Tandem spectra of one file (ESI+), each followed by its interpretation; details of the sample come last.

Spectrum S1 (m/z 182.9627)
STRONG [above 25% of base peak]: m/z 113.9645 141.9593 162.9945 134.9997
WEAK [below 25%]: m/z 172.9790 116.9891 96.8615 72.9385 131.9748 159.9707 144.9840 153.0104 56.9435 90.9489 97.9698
Likely inorganic or metal-containing ion.

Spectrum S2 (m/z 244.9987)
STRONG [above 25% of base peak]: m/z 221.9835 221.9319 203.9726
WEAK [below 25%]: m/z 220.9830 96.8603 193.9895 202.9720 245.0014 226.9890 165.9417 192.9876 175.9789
Likely inorganic or metal-containing ion.

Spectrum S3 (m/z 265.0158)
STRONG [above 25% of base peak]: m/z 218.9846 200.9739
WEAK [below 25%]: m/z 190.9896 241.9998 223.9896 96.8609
Likely metal adduct ion.

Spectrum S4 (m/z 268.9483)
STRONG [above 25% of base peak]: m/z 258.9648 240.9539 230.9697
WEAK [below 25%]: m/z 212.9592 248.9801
Likely inorganic or metal-containing ion.

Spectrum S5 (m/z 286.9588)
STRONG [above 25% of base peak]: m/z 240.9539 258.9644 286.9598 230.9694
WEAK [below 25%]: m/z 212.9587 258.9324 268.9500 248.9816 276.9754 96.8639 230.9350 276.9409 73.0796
Likely inorganic or metal-containing ion.

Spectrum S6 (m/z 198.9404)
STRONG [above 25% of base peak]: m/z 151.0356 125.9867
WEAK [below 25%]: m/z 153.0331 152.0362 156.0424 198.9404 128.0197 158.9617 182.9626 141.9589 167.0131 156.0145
Likely inorganic or metal-containing ion. This scan alone may not settle the call.

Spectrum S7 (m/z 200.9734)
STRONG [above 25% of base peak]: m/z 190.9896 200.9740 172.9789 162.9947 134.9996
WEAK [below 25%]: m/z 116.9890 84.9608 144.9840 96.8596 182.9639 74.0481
Reads as calcium adduct ion (CaC8H3NO3+).

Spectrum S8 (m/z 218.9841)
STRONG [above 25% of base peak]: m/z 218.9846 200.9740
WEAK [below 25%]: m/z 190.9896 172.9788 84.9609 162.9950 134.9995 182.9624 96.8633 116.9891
Precursor loses H2O to 200.9740, CO to 190.9896, CH2O2 to 172.9788. Tentative composition C7H4N2NaO3S+. This spectrum alone may not be enough to confirm it.

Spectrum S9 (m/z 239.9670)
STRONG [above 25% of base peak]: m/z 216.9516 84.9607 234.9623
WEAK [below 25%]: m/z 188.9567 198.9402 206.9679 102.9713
Likely inorganic or metal-containing ion.

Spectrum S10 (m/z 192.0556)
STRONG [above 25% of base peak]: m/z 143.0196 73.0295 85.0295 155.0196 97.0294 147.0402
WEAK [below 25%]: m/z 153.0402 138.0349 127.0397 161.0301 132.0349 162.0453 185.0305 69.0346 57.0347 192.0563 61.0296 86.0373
Precursor loses CH2O to 162.0453, C2H4O2 to 132.0349. By mass alone: 97.0294 C5H5O2+, 85.0295 C4H5O2+, 73.0295 C3H5O2+, 69.0346 C4H5O+. Formula: undetermined. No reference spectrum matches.

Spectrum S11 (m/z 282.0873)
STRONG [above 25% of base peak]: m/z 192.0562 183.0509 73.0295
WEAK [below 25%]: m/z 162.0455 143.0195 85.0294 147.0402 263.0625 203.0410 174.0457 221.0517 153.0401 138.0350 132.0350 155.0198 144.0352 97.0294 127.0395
By mass alone: 127.0395 C6H7O3+, 97.0294 C5H5O2+, 85.0294 C4H5O2+, 73.0295 C3H5O2+. Formula: undetermined. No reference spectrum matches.

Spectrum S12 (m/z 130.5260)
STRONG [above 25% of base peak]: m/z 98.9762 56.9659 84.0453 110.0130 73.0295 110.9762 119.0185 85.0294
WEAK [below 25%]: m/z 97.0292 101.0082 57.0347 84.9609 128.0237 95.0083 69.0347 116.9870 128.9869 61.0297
Formula: undetermined. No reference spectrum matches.

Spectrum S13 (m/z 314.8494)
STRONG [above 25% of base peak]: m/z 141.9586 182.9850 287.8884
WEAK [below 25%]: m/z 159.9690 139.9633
Likely inorganic or metal-containing ion.

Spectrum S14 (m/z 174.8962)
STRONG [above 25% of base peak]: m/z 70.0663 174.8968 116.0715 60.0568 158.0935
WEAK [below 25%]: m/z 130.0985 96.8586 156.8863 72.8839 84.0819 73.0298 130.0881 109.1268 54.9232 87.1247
Precursor loses H2O to 156.8863. Formula: undetermined. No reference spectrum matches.

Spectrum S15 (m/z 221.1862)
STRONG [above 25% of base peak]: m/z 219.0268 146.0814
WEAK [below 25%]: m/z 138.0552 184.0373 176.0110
The ion is C10H25N2O3+. This scan alone may not settle the call. Some main peaks are unassigned, so the spectrum may be mixed.

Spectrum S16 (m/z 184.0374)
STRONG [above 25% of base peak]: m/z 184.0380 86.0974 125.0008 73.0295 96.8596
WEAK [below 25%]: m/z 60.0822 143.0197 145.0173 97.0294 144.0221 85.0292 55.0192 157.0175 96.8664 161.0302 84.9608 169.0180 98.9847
The ion is C6H11KNO3+. This ion alone may not settle the call.

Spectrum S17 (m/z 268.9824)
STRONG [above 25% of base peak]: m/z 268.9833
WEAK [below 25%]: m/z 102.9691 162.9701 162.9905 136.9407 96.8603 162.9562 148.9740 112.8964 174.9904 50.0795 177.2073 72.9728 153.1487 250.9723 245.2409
Likely inorganic or metal-containing ion.

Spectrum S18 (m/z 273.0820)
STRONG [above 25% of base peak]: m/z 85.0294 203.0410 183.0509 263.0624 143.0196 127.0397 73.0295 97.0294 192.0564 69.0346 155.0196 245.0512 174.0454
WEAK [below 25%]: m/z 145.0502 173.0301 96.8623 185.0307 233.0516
Precursor loses C2H4 to 245.0512. By mass alone: 97.0294 C5H5O2+, 85.0294 C4H5O2+, 73.0295 C3H5O2+, 69.0346 C4H5O+. Formula: undetermined. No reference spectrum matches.

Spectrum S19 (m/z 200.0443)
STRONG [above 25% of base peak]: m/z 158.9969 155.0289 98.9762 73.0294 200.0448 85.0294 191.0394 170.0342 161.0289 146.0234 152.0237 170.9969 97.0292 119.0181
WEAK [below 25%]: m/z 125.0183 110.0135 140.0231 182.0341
Precursor loses H2O to 182.0341, CH2O to 170.0342, C2H4O2 to 140.0231. By mass alone: 97.0292 C5H5O2+. Formula: undetermined. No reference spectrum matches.

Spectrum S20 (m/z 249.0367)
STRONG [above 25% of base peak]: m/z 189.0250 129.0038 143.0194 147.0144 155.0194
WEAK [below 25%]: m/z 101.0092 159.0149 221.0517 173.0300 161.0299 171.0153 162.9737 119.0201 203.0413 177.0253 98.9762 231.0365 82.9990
Tentative formulas, best first: C5H14O9P+ 0.48. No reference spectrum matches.

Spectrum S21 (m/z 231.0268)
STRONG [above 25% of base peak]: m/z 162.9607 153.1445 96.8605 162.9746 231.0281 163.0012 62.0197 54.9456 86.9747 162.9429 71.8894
The ion is C7H12KO6+. This ion alone may not settle the call. Some main peaks are unassigned, so the spectrum may be mixed.

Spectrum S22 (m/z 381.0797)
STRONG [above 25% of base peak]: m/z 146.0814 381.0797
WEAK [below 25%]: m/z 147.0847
The ion is C15H18NaO10+. This scan alone may not settle the call. Some main peaks are unassigned, so the spectrum may be mixed.

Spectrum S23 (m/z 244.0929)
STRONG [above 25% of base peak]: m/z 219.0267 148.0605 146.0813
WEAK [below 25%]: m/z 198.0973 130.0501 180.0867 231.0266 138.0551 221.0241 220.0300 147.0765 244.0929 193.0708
By mass alone: 147.0765 C5H11N2O3+, 146.0813 C6H12NO3+, 130.0501 C5H8NO3+. Formula: undetermined. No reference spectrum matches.

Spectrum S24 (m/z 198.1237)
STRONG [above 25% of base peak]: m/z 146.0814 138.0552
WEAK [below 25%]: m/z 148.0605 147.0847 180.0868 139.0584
The ion is C9H16N3O2+. This scan alone may not settle the call. Some main peaks are unassigned, so the spectrum may be mixed.

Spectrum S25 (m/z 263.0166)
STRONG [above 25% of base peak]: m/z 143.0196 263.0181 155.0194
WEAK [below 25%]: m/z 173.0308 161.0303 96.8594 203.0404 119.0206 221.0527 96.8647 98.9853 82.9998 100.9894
Tentative formulas, best first: C5H12O10P+ 0.68. The first would be C5H11O10P as [M+H]+. If C5H12O10P+: main product ions: 155.0194 C3H7O7+, 143.0196 C2H7O7+, 98.9853 H4O4P+. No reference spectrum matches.
